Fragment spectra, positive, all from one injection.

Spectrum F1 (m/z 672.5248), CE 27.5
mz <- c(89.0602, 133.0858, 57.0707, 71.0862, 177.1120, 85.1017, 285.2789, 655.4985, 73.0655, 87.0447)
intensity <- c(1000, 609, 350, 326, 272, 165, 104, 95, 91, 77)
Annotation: [M+NH4]+ of C34H70O11; a weak lead is CCCCCCCCCCCCCCOCCOCCOCCOCCOCCOCCOCCOCCOCCOCCO or something close to it. Likely class: Organooxygen compounds. Estimated probability 0.58.
Peak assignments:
- 57.0707 C4H9+
- 71.0862 C5H11+
- 73.0655 C4H9O+
- 85.1017 C6H13+
- 87.0447 C4H7O2+
- 89.0602 C4H9O2+
- 133.0858 C6H13O3+
- 177.1120 C8H17O4+
- 285.2789 C18H37O2+
- 655.4985 C34H71O11+
Candidates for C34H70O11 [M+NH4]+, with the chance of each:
- CCCCCCCCCCCCCCOCCOCCOCCOCCOCCOCCOCCOCCOCCOCCO, p=58%
- something else, p=42%

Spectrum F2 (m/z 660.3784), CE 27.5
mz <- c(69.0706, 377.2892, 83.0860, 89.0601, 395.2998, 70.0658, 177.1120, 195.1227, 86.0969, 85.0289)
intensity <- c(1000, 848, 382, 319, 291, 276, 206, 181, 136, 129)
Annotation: Small ions: 89.0601 C4H9O2+, 86.0969 C5H12N+, 85.0289 C4H5O2+, 83.0860 C6H11+, 70.0658 C4H8N+, 69.0706 C5H9+. Candidate ion formulas, none certain: C29H58NO15+ (score 0.35, explains 96%). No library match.

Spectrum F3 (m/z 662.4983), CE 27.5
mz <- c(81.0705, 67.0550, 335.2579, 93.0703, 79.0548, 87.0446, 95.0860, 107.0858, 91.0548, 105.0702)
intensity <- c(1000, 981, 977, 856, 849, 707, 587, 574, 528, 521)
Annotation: Ion formula probably C39H68NO7+. Estimated probability 0.59.
Peak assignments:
- 67.0550 C5H7+
- 79.0548 C6H7+
- 81.0705 C6H9+
- 87.0446 C4H7O2+
- 91.0548 C7H7+
- 93.0703 C7H9+
- 95.0860 C7H11+
- 105.0702 C8H9+
- 107.0858 C8H11+
- 335.2579 C21H35O3+

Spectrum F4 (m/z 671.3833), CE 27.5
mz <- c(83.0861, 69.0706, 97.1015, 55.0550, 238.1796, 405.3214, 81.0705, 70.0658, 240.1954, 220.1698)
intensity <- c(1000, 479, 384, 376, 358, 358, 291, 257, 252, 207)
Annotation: Small ions: 97.1015 C7H13+, 83.0861 C6H11+, 81.0705 C6H9+, 70.0658 C4H8N+, 69.0706 C5H9+, 55.0550 C4H7+. Formula: undetermined. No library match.

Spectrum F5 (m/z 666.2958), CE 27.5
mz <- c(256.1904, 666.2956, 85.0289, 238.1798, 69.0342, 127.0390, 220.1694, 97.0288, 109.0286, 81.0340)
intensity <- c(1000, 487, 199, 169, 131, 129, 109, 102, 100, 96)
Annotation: Ion formula probably C29H48NO16+. Estimated probability 0.78.
Peak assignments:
- 69.0342 C4H5O+
- 81.0340 C5H5O+
- 85.0289 C4H5O2+
- 97.0288 C5H5O2+
- 109.0286 C6H5O2+
- 127.0390 C6H7O3+
- 220.1694 C14H22NO+
- 238.1798 C14H24NO2+
- 256.1904 C14H26NO3+
- 666.2956 C29H48NO16+ precursor

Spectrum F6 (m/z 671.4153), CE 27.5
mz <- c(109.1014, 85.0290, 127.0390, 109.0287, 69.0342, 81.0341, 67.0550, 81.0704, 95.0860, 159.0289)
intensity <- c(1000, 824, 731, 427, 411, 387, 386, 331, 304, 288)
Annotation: Small ions: 109.1014 C8H13+, 109.0287 C6H5O2+, 95.0860 C7H11+, 85.0290 C4H5O2+, 81.0704 C6H9+, 81.0341 C5H5O+, 69.0342 C4H5O+, 67.0550 C5H7+. Formula: undetermined. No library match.

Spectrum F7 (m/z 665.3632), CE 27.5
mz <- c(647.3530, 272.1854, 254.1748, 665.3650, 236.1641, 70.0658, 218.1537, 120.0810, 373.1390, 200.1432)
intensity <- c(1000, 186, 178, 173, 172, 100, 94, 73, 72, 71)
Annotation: Ion formula probably C33H50N6NaO7+. Estimated probability 0.55.
Peak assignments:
- 70.0658 C4H8N+
- 120.0810 C8H10N+
- 200.1432 C14H18N+
- 218.1537 C14H20NO+
- 236.1641 C14H22NO2+
- 254.1748 C14H24NO3+
- 647.3530 C33H48N6NaO6+
- 665.3650 C33H50N6NaO7+ precursor

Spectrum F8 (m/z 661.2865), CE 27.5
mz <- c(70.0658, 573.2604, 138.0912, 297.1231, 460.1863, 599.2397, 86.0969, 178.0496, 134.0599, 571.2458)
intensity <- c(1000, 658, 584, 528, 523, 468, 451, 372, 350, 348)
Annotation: Small ions: 86.0969 C5H12N+, 70.0658 C4H8N+. Formula: undetermined. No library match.

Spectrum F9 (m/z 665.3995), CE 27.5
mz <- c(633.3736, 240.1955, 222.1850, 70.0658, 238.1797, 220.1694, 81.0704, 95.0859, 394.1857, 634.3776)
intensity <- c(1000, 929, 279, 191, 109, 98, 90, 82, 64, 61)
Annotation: Precursor loses CH4O to 633.3736. Small ions: 95.0859 C7H11+, 81.0704 C6H9+, 70.0658 C4H8N+. Candidate ion formulas, none certain: C35H57N2O10+ (score 0.11, explains 96%). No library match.

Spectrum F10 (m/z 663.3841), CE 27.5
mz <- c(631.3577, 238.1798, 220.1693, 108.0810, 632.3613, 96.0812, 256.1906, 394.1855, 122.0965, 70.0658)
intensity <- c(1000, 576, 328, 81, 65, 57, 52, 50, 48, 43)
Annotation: Precursor loses CH4O to 631.3577. Small ions: 108.0810 C7H10N+, 96.0812 C6H10N+. Candidate ion formulas, none certain: C35H55N2O10+ (score 0.13, explains 96%). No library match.

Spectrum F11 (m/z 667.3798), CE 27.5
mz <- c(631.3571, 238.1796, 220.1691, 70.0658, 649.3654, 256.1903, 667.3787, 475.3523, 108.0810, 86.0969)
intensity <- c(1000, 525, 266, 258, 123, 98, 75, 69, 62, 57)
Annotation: Small ions: 108.0810 C7H10N+, 86.0969 C5H12N+, 70.0658 C4H8N+. Candidate ion formulas, none certain: C34H55N2O11+ (score 0.41, explains 95%). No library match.

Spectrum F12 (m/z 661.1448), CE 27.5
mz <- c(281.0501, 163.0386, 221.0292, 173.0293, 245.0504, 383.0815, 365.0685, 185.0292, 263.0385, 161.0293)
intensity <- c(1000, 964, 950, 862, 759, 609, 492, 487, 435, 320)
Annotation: Formula: undetermined. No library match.

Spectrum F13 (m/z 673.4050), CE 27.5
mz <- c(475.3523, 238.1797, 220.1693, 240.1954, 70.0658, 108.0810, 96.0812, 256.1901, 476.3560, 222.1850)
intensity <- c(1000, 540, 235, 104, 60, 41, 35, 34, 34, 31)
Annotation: Small ions: 70.0658 C4H8N+. Candidate ion formulas, none certain: C37H57N2O9+ (score 0.11, explains 96%). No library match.

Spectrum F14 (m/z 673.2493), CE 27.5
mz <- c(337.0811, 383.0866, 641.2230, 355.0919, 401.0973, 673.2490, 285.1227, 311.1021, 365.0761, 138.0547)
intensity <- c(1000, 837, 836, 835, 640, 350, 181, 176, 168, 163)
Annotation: Likely formula C35H36N4O10 ([M+H]+, ion C35H37N4O10+). Likely class: Tetrapyrroles and derivatives. Estimated probability 0.84.
Peak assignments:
- 138.0547 C7H8NO2+
- 285.1227 C16H17N2O3+
- 311.1021 C17H15N2O4+
- 337.0811 C18H13N2O5+
- 355.0919 C18H15N2O6+
- 365.0761 C19H13N2O6+
- 383.0866 C19H15N2O7+
- 401.0973 C19H17N2O8+
- 641.2230 C34H33N4O9+
- 673.2490 C35H37N4O10+ precursor

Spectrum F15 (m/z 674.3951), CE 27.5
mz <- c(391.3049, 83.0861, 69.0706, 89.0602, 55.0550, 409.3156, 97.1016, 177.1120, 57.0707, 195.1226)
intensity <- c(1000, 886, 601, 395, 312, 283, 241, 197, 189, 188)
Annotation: Candidate ion formulas, none certain: C30H60NO15+ (score 0.51, explains 90%). If C30H60NO15+: main product ions: 409.3156 C21H45O7+, 391.3049 C21H43O6+, 195.1226 C8H19O5+, 177.1120 C8H17O4+, 97.1016 C7H13+, 89.0602 C4H9O2+, 83.0861 C6H11+, 69.0706 C5H9+, 57.0707 C4H9+, 55.0550 C4H7+. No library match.

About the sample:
Organism listed for the study: Carica papaya
Mass spectrometer: Q Exactive
Project: Reference metabolome of Carica papaya, several tissues, redundant spectra removed
